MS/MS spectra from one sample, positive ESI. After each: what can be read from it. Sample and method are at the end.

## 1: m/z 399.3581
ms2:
  138.092: 0.04  # C8H12NO+
  188.053: 0.04
  205.074: 0.06
  239.239: 0.05
  296.295: 1.00  # C19H38NO+ (loss of C4H9NO2)
  297.297: 0.30
  383.248: 0.04
  399.358: 0.04  # C23H47N2O3+ (precursor)
Assignment: Likely pendecamaine, CCCCCCCCCCCCCCCC(=O)NCCC[N+](C)(C)CC(=O)[O-] or a close isomer (C23H46N2O3, [M+H]+). Retention 301 s.
Chance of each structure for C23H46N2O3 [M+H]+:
- 80% pendecamaine, CCCCCCCCCCCCCCCC(=O)NCCC[N+](C)(C)CC(=O)[O-]
- 20% not listed

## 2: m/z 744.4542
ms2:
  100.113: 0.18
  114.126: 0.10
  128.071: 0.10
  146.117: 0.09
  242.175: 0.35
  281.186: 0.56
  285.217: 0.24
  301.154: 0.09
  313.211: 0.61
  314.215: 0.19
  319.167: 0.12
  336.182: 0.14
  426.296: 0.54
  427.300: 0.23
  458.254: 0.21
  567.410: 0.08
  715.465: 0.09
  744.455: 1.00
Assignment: Small ions: 128.071 C6H10NO2+. Retention 185 s.

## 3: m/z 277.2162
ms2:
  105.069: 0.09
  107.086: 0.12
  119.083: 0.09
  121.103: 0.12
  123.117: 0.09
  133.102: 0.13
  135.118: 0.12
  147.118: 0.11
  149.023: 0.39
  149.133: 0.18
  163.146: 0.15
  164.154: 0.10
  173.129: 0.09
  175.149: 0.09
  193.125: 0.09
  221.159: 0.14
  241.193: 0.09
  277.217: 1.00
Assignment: Composition C18H29O2+; not identified further. Retention 411 s.

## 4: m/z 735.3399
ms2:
  234.153: 0.06  # C11H24NO2S+
  671.341: 1.00
  672.344: 0.23
  673.350: 0.08
  701.456: 0.06
  733.474: 0.12
  735.339: 0.40  # C37H52N4NaO8S+ (precursor)
Assignment: C37H52N4NaO8S+; most likely C37H52N4O8S as [M+Na]+. No structure assigned. This ion alone may not settle the call. Retention 192 s.

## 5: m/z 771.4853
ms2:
  138.091: 0.06  # C8H12NO+
  154.122: 0.19  # C9H16NO+
  170.117: 0.07  # C9H16NO2+
  185.165: 0.04  # C10H21N2O+
  186.148: 0.04
  188.053: 0.67  # C11H10NS+
  189.056: 0.07
  205.079: 0.37  # C11H13N2S+
  206.082: 0.05
  260.164: 0.06  # C16H22NO2+
  292.190: 0.07  # C17H26NO3+
  464.236: 0.07  # C27H34N3O2S+
  496.263: 0.12  # C28H38N3O3S+
  497.266: 0.04
  559.330: 0.08
  739.456: 0.14  # C40H63N6O5S+ (loss of CH4O)
  740.459: 0.08
  771.484: 1.00  # C41H67N6O6S+ (precursor)
Assignment: C41H67N6O6S+; most likely C41H66N6O6S as [M+H]+. No structure assigned. Retention 181 s.
Chance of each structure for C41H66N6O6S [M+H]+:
- 30% CCC(C)C(C(CC(=O)N1CCCC1C(OC)C(C)C(=O)NC(Cc1ccccc1)c1nccs1)OC)N(C)C(=O)C(NC(=O)C(NC)C(C)C)C(C)C
- 4% CCC(C)C(C(CC(=O)N1CCCC1C(OC)C(C)C(=O)NC(Cc1ccccc1)c1nccs1)OC)N(C)C(=O)C(NC(=O)C(C)(C)CNC)C(C)C
- 66% not listed

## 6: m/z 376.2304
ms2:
  99.029: 0.11
  105.069: 0.09  # C8H9+
  117.069: 0.14  # C9H9+
  129.071: 0.07  # C10H9+
  133.102: 0.06  # C10H13+
  135.110: 0.05
  136.077: 0.06
  145.101: 0.08  # C11H13+
  152.050: 0.09  # C11H6N+
  157.100: 0.09
  159.115: 0.09
  168.047: 0.08  # C8H10NOS+
  326.190: 0.10
  342.188: 0.06  # C21H28NOS+ (loss of CH6O)
  344.204: 0.08  # C21H30NOS+ (loss of CH4O)
  358.223: 0.16
  359.221: 0.06
  376.230: 1.00  # C22H34NO2S+ (precursor)
Assignment: C22H34NO2S+; most likely C22H33NO2S as [M+H]+. No structure assigned. A better scan would help confirm this. Retention 241 s.

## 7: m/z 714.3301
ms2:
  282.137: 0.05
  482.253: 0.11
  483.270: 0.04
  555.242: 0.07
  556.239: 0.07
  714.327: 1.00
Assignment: C37H49N5NaO6S+; most likely C37H49N5O6S as [M+Na]+. No structure assigned. A better scan would help confirm this. Retention 241 s.

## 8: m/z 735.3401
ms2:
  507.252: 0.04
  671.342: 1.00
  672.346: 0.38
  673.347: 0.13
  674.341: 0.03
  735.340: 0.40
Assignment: Ion formula probably C37H52N4NaO8S+. This ion alone may not settle the call. Retention 201 s.

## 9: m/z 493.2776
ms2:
  123.079: 0.08  # C6H12NaO+
  157.050: 0.07  # C7H9O4+
  221.186: 0.08  # C13H26NaO+
  254.076: 0.12
  259.127: 0.04
  333.171: 0.05
  341.126: 0.04
  341.207: 0.22  # C20H30NaO3+ (loss of C5H12O5)
  342.211: 0.04
  343.222: 0.04
  393.188: 0.10  # C19H30NaO7+ (loss of C6H12O)
  475.269: 0.13  # C25H40NaO7+ (loss of H2O)
  476.272: 0.05
  493.277: 1.00  # C25H42NaO8+ (precursor)
Assignment: C25H42NaO8+; most likely C25H42O8 as [M+Na]+. No structure assigned. Retention 413 s.
Chance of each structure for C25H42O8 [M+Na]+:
- 16% CCCCCC(O)C=CC1C(=O)CC(O)C1CCCCCCC(=O)OC(CO)COC(C)=O
- 13% CCCCCC(O)C=CC1C(=O)CC(O)C1CCCCCCC(=O)OCC(CO)OC(C)=O
- 10% CCCCCC(O)C=CC1C(=O)CC(O)C1CCCCCCC(=O)OCC(O)COC(C)=O
- 61% not listed

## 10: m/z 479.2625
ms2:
  123.083: 0.02
  125.017: 0.03
  143.031: 0.08  # C4H8NaO4+
  149.133: 0.02  # C11H17+
  221.190: 0.09  # C15H25O+
  233.152: 0.02
  239.054: 0.03
  240.060: 0.06
  337.106: 0.02
  341.208: 0.23  # C20H30NaO3+ (loss of C4H10O5)
  342.210: 0.09
  379.173: 0.07  # C18H28NaO7+ (loss of C6H12O)
  461.252: 0.18  # C24H38NaO7+ (loss of H2O)
  462.250: 0.06
  479.261: 1.00  # C24H40NaO8+ (precursor)
Assignment: C24H40NaO8+; most likely C24H40O8 as [M+Na]+. No structure assigned. Retention 394 s.

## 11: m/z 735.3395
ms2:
  262.142: 0.04
  359.225: 0.05
  521.316: 0.04
  671.340: 1.00
  672.341: 0.48
  673.343: 0.14
  674.341: 0.05  # C36H49N3NaO8+ (loss of CH3NS)
  702.447: 0.04
  714.363: 0.04
  716.349: 0.05
  733.473: 0.03
  735.338: 0.86  # C37H52N4NaO8S+ (precursor)
Assignment: C37H52N4NaO8S+; most likely C37H52N4O8S as [M+Na]+. No structure assigned. This ion alone may not settle the call. Retention 193 s.

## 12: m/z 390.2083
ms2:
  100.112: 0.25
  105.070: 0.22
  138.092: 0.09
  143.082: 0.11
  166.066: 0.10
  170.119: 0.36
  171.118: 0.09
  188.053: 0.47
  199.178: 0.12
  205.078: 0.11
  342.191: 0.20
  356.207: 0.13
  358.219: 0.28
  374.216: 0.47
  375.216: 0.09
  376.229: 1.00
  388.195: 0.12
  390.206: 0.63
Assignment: Small ions: 105.070 C8H9+, 100.112 C6H14N+. Retention 175 s.

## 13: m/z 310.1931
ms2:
  100.075: 0.05  # C5H10NO+
  101.016: 0.10  # C5H6Cl+
  105.070: 0.10  # C8H9+
  119.084: 0.05
  133.103: 0.12
  140.143: 0.04
  147.114: 0.05
  175.148: 0.33  # C13H19+ (loss of C5H10ClNO)
  192.175: 0.06  # C13H22N+ (loss of C5H7ClO)
  193.175: 0.05
  211.129: 0.06
  228.152: 1.00  # C13H23ClN+ (loss of C5H6O)
  229.155: 0.16
  230.148: 0.33
  231.154: 0.04
  310.193: 0.21  # C18H29ClNO+ (precursor)
Assignment: Likely Janthielamide, CC(C)=CC(=O)NCCC(C)C=CCC(C)C=CC=CCl or a close isomer (C18H28ClNO, [M+H]+). Likely class: Fatty Acyls. Retention 379 s.
Chance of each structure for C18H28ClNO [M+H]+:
- 78% Janthielamide, CC(C)=CC(=O)NCCC(C)C=CCC(C)C=CC=CCl
- 22% not listed

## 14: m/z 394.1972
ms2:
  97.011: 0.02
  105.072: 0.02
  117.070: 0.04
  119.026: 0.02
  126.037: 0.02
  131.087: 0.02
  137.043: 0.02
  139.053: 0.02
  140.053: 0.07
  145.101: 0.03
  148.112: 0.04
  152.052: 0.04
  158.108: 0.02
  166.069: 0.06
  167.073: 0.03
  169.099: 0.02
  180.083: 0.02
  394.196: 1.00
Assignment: Small ions: 148.112 C10H14N+, 145.101 C11H13+, 117.070 C9H9+. Retention 323 s.

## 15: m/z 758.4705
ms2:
  114.127: 0.31  # C7H16N+
  115.131: 0.16
  188.051: 0.06
  253.191: 0.07  # C14H25N2O2+
  281.185: 0.58  # C15H25N2O3+
  282.190: 0.20
  299.233: 0.37  # C16H31N2O3+
  300.236: 0.06
  301.158: 0.20  # C22H21O+
  319.169: 0.09  # C22H23O2+
  327.228: 0.93  # C17H31N2O4+
  328.233: 0.13
  337.102: 0.05
  349.200: 0.06
  432.248: 0.07  # C23H34N3O5+
  440.312: 0.44  # C23H42N3O5+
  441.315: 0.14
  758.470: 1.00  # C40H64N5O9+ (precursor)
Assignment: Ion formula probably C40H64N5O9+. Retention 187 s.

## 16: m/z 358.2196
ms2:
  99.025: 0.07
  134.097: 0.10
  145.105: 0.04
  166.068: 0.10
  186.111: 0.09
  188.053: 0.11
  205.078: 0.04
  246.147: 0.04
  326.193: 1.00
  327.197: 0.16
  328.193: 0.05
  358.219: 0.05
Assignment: Losses from the precursor: CH4O to 326.193. Small ions: 134.097 C9H12N+. Retention 267 s.

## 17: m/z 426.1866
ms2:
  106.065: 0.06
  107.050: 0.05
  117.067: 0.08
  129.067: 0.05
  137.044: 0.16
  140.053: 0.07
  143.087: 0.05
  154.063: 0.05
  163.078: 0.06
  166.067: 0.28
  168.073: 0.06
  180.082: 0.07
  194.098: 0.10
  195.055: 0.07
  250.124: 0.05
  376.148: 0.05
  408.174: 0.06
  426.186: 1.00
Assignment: Losses from the precursor: H2O to 408.174. Small ions: 143.087 C11H11+, 107.050 C7H7O+, 106.065 C7H8N+. Retention 236 s.

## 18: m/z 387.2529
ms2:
  105.069: 0.12  # C8H9+
  107.083: 0.08
  119.084: 0.08
  125.060: 0.08  # C7H9O2+
  130.074: 0.07
  131.086: 0.07  # C10H11+
  133.099: 0.11
  134.103: 0.07
  139.040: 0.12  # C7H7O3+
  144.094: 0.13  # C11H12+•
  145.102: 0.10  # C11H13+
  187.154: 0.09
  189.091: 0.07  # C12H13O2+ (loss of C12H22O2)
  193.122: 0.09  # C12H17O2+ (loss of C12H18O2)
  341.204: 0.07
  355.227: 1.00  # C23H31O3+ (loss of CH4O)
  356.227: 0.19
  387.251: 0.45  # C24H35O4+ (precursor)
Assignment: C24H35O4+; most likely C24H34O4 as [M+H]+. No structure assigned. Retention 352 s.

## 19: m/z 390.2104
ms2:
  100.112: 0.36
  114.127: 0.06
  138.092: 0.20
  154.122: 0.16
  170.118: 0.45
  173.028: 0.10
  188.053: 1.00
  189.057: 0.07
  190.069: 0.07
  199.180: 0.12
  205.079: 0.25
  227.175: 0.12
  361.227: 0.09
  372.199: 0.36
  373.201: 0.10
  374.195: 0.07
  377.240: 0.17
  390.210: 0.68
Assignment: Losses from the precursor: H2O to 372.199. Small ions: 138.092 C8H12NO+, 114.127 C7H16N+, 100.112 C6H14N+. Retention 186 s.

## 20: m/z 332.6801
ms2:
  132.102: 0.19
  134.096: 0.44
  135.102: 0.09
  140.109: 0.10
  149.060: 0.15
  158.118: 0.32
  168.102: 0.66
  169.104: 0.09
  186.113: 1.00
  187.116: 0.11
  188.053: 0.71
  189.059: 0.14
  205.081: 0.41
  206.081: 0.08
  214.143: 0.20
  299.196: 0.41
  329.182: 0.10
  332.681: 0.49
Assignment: Small ions: 132.102 C6H14NO2+. Retention 189 s.

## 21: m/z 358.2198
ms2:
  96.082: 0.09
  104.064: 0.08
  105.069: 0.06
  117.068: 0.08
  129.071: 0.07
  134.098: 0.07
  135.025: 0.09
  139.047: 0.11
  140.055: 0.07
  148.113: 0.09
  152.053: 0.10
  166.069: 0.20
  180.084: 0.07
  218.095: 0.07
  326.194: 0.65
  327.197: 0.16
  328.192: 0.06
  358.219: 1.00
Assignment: Losses from the precursor: CH4O to 326.194. Small ions: 148.113 C10H14N+, 96.082 C6H10N+. Retention 277 s.

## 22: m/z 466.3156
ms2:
  95.046: 0.07
  145.098: 0.11
  159.120: 0.10
  185.134: 0.07
  199.147: 0.09  # C15H19+
  211.145: 0.09
  213.164: 0.20  # C16H21+
  225.162: 0.10
  227.144: 0.12  # C16H19O+
  293.228: 0.10
  319.245: 0.19
  337.249: 0.32
  412.284: 1.00  # C26H38NO3+ (loss of 3 H2O)
  413.289: 0.33
  430.296: 0.61  # C26H40NO4+ (loss of 2 H2O)
  431.296: 0.15
  448.297: 0.11
  466.318: 0.08  # C26H44NO6+ (precursor)
Assignment: Ion formula probably C26H44NO6+. This ion alone may not settle the call. Retention 179 s.

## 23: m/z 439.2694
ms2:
  109.066: 0.04
  111.081: 0.03
  123.080: 0.11  # C8H11O+
  125.134: 0.03
  161.097: 0.04  # C11H13O+
  179.143: 0.05  # C12H19O+
  203.177: 0.04
  207.174: 0.04
  213.078: 0.04
  221.190: 1.00  # C15H25O+
  222.193: 0.20
  278.216: 0.04
  301.215: 0.04  # C20H29O2+ (loss of C4H10O5)
  319.228: 0.08  # C20H31O3+ (loss of C4H8O4)
  421.258: 0.04
  439.269: 0.17  # C24H39O7+ (precursor)
Assignment: Ion formula probably C24H39O7+. Retention 392 s.

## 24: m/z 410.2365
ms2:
  152.051: 0.15
  153.059: 0.17
  155.058: 0.13  # C7H9NO3+•
  166.068: 0.63  # C9H12NS+
  170.114: 0.14
  180.082: 0.14
  224.110: 0.15  # C12H18NOS+ (loss of C10H18O3)
  250.125: 0.29  # C14H20NOS+ (loss of C8H16O3)
  262.125: 0.33  # C15H20NOS+ (loss of C7H16O3)
  280.137: 0.29  # C15H22NO2S+ (loss of C7H14O2)
  281.141: 0.14
  358.220: 0.14
  374.216: 0.19  # C22H32NO2S+ (loss of 2 H2O)
  376.231: 0.16
  392.223: 0.49  # C22H34NO3S+ (loss of H2O)
  393.230: 0.16
  408.222: 0.18
  410.237: 1.00  # C22H36NO4S+ (precursor)
Assignment: Ion formula probably C22H36NO4S+. A better scan would help confirm this. Retention 178 s.

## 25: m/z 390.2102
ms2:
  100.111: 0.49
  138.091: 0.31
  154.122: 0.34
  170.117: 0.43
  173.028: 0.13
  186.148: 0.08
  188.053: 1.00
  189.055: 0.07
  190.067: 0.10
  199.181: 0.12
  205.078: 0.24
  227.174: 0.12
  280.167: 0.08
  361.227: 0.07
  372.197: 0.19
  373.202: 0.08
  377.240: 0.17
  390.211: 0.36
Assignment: Losses from the precursor: H2O to 372.197. Small ions: 100.111 C6H14N+. Retention 188 s.

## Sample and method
Sample origin: Cyanobacteria
Instrument: maXis
Study design: A library of fractions from cyanobacterial collections was profiled by LC-MS/MS for natural product discovery on plates 32, 33 and 34. Runs are fractions of different collections plus solvent blanks; no experimental groups are compared.
Project: Cyanobacteria Plate 32 33 34
Keywords: cyanobacterial extracts
